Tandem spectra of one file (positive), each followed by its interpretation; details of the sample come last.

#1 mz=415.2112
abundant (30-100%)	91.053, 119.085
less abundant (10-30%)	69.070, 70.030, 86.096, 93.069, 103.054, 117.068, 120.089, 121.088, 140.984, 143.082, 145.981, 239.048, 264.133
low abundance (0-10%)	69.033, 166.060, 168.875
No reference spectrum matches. No confident formula. Small ions: 119.085 C9H11+, 103.054 C8H7+, 91.053 C7H7+, 86.096 C5H12N+, 70.030 C3H4NO+, 69.070 C5H9+. Possible markers: 91.053 (benzyl or tropylium). Retention time: 3.3 min.

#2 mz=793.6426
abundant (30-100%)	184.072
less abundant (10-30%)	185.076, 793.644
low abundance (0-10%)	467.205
C43H90N2O8P+; most likely C43H86NO8P as [M+NH4]+. No structure assigned. This scan alone may not settle the call. (p = 0.83). Retention time: 3.3 min.
Peaks:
184.072 C5H15NO4P+
793.644 C43H90N2O8P+ (precursor)

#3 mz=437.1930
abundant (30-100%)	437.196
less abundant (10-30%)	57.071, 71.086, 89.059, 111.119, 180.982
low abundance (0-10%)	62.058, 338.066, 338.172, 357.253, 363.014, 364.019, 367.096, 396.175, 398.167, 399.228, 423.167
Tentative composition C24H30NaO6+. This scan alone may not settle the call. Retention time: 3.3 min.

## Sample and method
Organism or sample type: Tunicata
Instrument: 6545 Q-TOF LC/MS
Preparation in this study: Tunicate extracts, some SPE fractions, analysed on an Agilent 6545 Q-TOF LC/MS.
This injection: material: tunicate; method: Agilent 6545 Q-TOF LC/MS
Project: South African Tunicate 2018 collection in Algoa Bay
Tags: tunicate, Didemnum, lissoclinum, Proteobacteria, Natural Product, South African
